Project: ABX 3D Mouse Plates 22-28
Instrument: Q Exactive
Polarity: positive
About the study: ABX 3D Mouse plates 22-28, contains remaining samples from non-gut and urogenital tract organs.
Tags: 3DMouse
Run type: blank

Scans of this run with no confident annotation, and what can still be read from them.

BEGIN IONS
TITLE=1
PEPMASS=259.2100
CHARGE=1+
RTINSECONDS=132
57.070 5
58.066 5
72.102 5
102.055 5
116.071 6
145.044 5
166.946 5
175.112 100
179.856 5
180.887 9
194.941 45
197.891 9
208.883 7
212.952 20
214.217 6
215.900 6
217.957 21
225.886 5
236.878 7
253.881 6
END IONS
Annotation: Low-mass fragments fit 58.066 C3H8N+. Formula: undetermined. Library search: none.

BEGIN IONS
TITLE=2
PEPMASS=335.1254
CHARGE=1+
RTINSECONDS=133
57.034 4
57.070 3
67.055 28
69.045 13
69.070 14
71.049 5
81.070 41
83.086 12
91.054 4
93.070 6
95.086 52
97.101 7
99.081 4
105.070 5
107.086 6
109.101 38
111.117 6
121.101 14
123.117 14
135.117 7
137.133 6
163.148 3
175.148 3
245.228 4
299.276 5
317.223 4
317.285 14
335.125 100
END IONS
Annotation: Tentative formulas, best first: C14H24O7P+ 0.52; C19H20NaO4+ 0.09. If right, neutral C14H23O7P, [M+H]+. Assuming C14H24O7P+: fragments: 175.148 C13H19+, 163.148 C12H19+, 137.133 C10H17+, 135.117 C10H15+, 123.117 C9H15+, 121.101 C9H13+, 111.117 C8H15+, 109.101 C8H13+, 107.086 C8H11+, 105.070 C8H9+, 99.081 C6H11O+, 97.101 C7H13+, 95.086 C7H11+, 93.070 C7H9+, 91.054 C7H7+, 83.086 C6H11+, 81.070 C6H9+, 71.049 C4H7O+, 69.070 C5H9+, 67.055 C5H7+, 57.070 C4H9+, 57.034 C3H5O+. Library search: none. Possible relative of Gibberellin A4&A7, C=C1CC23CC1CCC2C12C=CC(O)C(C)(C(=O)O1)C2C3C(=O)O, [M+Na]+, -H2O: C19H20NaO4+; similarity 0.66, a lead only.

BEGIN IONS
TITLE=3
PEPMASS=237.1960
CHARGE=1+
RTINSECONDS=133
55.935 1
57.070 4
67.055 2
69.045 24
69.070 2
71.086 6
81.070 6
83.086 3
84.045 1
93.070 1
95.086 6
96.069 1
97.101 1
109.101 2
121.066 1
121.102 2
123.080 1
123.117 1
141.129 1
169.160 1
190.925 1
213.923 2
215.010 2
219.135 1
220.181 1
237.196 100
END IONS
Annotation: Likely formula C14H24N2O ([M+H]+, ion C14H25N2O+). Likely class: Azoles.
Ranked candidates for C14H24N2O [M+H]+: CCCCCCCCC(=O)CCn1ccnc1 (in silico) 22%; none of these 78%
Peak assignments: 57.070: C4H9+; 67.055: C5H7+; 69.045: C3H5N2+; 69.070: C5H9+; 71.086: C5H11+; 81.070: C6H9+; 83.086: C6H11+; 84.045: C4H6NO+; 93.070: C7H9+; 95.086: C7H11+; 97.101: C7H13+; 109.101: C8H13+; 121.102: C9H13+; 123.117: C9H15+; 237.196: C14H25N2O+ precursor

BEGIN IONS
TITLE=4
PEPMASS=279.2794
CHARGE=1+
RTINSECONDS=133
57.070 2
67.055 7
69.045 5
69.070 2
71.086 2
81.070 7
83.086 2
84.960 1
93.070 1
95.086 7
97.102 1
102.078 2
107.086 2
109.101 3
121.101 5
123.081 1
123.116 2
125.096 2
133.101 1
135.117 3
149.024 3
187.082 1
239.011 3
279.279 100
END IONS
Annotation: Ion formula probably C18H35N2+.
Peak assignments: 57.070: C4H9+; 67.055: C5H7+; 69.045: C3H5N2+; 69.070: C5H9+; 71.086: C5H11+; 81.070: C6H9+; 83.086: C6H11+; 93.070: C7H9+; 95.086: C7H11+; 97.102: C7H13+; 107.086: C8H11+; 109.101: C8H13+; 121.101: C9H13+; 123.116: C9H15+; 133.101: C10H13+; 135.117: C10H15+; 279.279: C18H35N2+ precursor

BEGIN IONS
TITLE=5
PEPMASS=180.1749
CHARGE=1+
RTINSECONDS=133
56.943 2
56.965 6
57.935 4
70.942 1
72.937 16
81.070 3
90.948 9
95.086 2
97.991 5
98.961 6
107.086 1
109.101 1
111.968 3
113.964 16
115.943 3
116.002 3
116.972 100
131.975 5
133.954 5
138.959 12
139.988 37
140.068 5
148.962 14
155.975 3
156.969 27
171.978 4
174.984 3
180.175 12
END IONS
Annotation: Ion formula C12H22N+; adduct and structure open. May be an in-source fragment. Some main peaks are unassigned, so the spectrum may be mixed.

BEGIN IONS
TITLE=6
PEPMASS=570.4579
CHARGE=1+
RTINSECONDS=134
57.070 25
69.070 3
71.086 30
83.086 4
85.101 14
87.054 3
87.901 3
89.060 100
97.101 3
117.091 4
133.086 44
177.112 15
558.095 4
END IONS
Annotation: [M+NH4]+ of C29H60O9; a weak lead is CCCCCCCCCCCCCOCCOCCOCCOCCOCCOCCOCCOCCO or something close to it. Likely class: Organooxygen compounds.
Ranked candidates for C29H60O9 [M+NH4]+: CCCCCCCCCCCCCOCCOCCOCCOCCOCCOCCOCCOCCO 54%; CC(C)CCCCCCCCCCOCCOCCOCCOCCOCCOCCOCCOCCO 5%; CCCCCCCCCCCC(C)OCCOCCOCCOCCOCCOCCOCCOCCO 4%; none of these 37%
Peak assignments: 57.070: C4H9+; 71.086: C5H11+; 85.101: C6H13+; 89.060: C4H9O2+; 133.086: C6H13O3+; 177.112: C8H17O4+

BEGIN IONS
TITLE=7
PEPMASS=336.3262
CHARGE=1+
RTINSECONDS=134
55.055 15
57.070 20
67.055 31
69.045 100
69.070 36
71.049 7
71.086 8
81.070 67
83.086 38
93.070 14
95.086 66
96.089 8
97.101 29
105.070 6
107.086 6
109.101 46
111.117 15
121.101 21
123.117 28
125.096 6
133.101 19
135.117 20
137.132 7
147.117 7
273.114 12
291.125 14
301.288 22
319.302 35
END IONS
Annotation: Ion formula C22H42NO+; adduct and structure open.
Peak assignments: 55.055: C4H7+; 57.070: C4H9+; 67.055: C5H7+; 69.070: C5H9+; 71.086: C5H11+; 81.070: C6H9+; 83.086: C6H11+; 93.070: C7H9+; 95.086: C7H11+; 97.101: C7H13+; 105.070: C8H9+; 107.086: C8H11+; 109.101: C8H13+; 111.117: C8H15+; 121.101: C9H13+; 123.117: C9H15+; 125.096: C8H13O+; 133.101: C10H13+; 135.117: C10H15+; 137.132: C10H17+; 147.117: C11H15+

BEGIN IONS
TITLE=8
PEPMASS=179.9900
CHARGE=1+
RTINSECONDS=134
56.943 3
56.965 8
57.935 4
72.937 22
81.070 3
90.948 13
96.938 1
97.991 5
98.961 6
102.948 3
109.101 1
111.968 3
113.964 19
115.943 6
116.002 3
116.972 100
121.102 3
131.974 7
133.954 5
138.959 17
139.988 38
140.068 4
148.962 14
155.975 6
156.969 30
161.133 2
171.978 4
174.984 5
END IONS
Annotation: Likely inorganic or metal-containing ion.
